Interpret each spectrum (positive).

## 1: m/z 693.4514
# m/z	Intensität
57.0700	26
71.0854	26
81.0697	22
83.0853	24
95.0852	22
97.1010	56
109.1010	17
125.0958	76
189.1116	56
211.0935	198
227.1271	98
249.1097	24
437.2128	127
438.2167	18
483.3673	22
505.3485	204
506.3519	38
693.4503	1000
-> Best ion formula, uncertain: C37H66NaO10+. tR 544 s.
Peaks: 57.0700: C4H9+; 71.0854: C5H11+; 81.0697: C6H9+; 83.0853: C6H11+; 95.0852: C7H11+; 97.1010: C7H13+; 109.1010: C8H13+; 125.0958: C8H13O+; 189.1116: C9H17O4+; 211.0935: C9H16NaO4+; 227.1271: C12H19O4+; 249.1097: C12H18NaO4+; 437.2128: C21H34NaO8+; 483.3673: C28H51O6+; 505.3485: C28H50NaO6+; 693.4503: C37H66NaO10+ precursor

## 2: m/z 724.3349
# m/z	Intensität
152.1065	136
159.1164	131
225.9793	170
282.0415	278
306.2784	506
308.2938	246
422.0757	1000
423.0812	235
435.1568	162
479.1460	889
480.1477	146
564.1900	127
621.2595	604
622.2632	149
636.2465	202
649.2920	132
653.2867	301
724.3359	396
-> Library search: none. No formula scored well. Small ions: 159.1164 C12H15+, 152.1065 C9H14NO+. tR 542 s.

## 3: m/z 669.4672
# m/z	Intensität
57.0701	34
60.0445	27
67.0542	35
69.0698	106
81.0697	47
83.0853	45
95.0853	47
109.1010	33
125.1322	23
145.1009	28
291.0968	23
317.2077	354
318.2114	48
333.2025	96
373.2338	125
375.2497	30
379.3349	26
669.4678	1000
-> Best ion formula, uncertain: C39H66NaO7+. tR 544 s.
Peaks: 57.0701: C4H9+; 67.0542: C5H7+; 69.0698: C5H9+; 81.0697: C6H9+; 83.0853: C6H11+; 95.0853: C7H11+; 109.1010: C8H13+; 125.1322: C9H17+; 145.1009: C11H13+; 317.2077: C18H30NaO3+; 333.2025: C18H30NaO4+; 373.2338: C21H34NaO4+; 375.2497: C21H36NaO4+; 379.3349: C28H43+; 669.4678: C39H66NaO7+ precursor

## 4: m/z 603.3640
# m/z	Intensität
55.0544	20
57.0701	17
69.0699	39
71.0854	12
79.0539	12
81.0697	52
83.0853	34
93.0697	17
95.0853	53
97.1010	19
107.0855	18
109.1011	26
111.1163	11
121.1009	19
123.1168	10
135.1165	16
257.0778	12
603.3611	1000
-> Ion C36H52NaO6+, likely [M+Na]+ of C36H52O6; structure open. Estimated probability 0.77. tR 543 s.
Peaks: 55.0544: C4H7+; 57.0701: C4H9+; 69.0699: C5H9+; 71.0854: C5H11+; 79.0539: C6H7+; 81.0697: C6H9+; 83.0853: C6H11+; 93.0697: C7H9+; 95.0853: C7H11+; 97.1010: C7H13+; 107.0855: C8H11+; 109.1011: C8H13+; 111.1163: C8H15+; 123.1168: C9H15+; 135.1165: C10H15+; 257.0778: C13H14NaO4+; 603.3611: C36H52NaO6+ precursor

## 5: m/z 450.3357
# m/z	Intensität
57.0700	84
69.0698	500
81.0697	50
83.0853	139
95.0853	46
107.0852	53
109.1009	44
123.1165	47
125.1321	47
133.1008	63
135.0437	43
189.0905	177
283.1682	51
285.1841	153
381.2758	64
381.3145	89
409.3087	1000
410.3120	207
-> Best ion formula, uncertain: C30H44NO2+. This ion alone may not settle the call. Estimated probability 0.53. tR 543 s.
Peaks: 57.0700: C4H9+; 69.0698: C5H9+; 81.0697: C6H9+; 83.0853: C6H11+; 95.0853: C7H11+; 107.0852: C8H11+; 109.1009: C8H13+; 123.1165: C9H15+; 125.1321: C9H17+; 133.1008: C10H13+; 135.0437: C8H7O2+; 189.0905: C12H13O2+; 283.1682: C19H23O2+; 285.1841: C19H25O2+; 381.3145: C27H41O+; 409.3087: C28H41O2+

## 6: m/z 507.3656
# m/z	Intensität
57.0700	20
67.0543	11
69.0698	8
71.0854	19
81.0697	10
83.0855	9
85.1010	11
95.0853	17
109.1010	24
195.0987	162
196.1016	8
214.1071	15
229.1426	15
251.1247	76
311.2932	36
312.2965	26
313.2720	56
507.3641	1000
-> Best ion formula, uncertain: C28H52NaO6+. tR 546 s.
Peaks: 57.0700: C4H9+; 67.0543: C5H7+; 69.0698: C5H9+; 71.0854: C5H11+; 81.0697: C6H9+; 83.0855: C6H11+; 85.1010: C6H13+; 95.0853: C7H11+; 109.1010: C8H13+; 195.0987: C9H16NaO3+; 229.1426: C12H21O4+; 251.1247: C12H20NaO4+; 311.2932: C20H39O2+; 313.2720: C19H37O3+; 507.3641: C28H52NaO6+ precursor

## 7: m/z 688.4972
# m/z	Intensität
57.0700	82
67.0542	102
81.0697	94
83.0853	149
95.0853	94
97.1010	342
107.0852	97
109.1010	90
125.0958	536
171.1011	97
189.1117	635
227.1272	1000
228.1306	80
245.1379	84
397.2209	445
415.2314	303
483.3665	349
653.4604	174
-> Best ion formula, uncertain: C37H70NO10+. tR 545 s.
Peaks: 57.0700: C4H9+; 67.0542: C5H7+; 81.0697: C6H9+; 83.0853: C6H11+; 95.0853: C7H11+; 97.1010: C7H13+; 107.0852: C8H11+; 109.1010: C8H13+; 125.0958: C8H13O+; 171.1011: C9H15O3+; 189.1117: C9H17O4+; 227.1272: C12H19O4+; 245.1379: C12H21O5+; 415.2314: C21H35O8+; 483.3665: C28H51O6+; 653.4604: C37H65O9+

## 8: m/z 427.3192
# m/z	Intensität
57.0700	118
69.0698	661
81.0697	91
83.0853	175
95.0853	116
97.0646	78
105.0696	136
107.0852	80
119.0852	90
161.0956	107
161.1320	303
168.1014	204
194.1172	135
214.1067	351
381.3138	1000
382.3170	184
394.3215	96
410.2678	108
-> Ion C28H43O3+, likely [M+H]+ of C28H42O3; structure open. Likely class: Steroids and steroid derivatives. Estimated probability 0.85. tR 544 s.
Peaks: 57.0700: C4H9+; 69.0698: C5H9+; 81.0697: C6H9+; 83.0853: C6H11+; 95.0853: C7H11+; 97.0646: C6H9O+; 105.0696: C8H9+; 107.0852: C8H11+; 119.0852: C9H11+; 161.0956: C11H13O+; 161.1320: C12H17+; 381.3138: C27H41O+

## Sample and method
Species: Alternaria
MS platform: Q Exactive
Study design: Nearly 200 Alternaria isolates from a citizen-science soil collection were cultured in duplicate on Cheerios solid medium and extracted with ethyl acetate. LC-MS/MS profiling was used to assess chemical feature and scaffold diversity across ITS-based clades.
Preparation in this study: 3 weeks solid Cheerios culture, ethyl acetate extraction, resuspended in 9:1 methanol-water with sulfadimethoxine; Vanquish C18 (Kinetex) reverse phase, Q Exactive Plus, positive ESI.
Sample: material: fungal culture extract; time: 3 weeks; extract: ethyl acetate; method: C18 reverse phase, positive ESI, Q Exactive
Study: Chemical and Genetic Fungal Diversity
Accession: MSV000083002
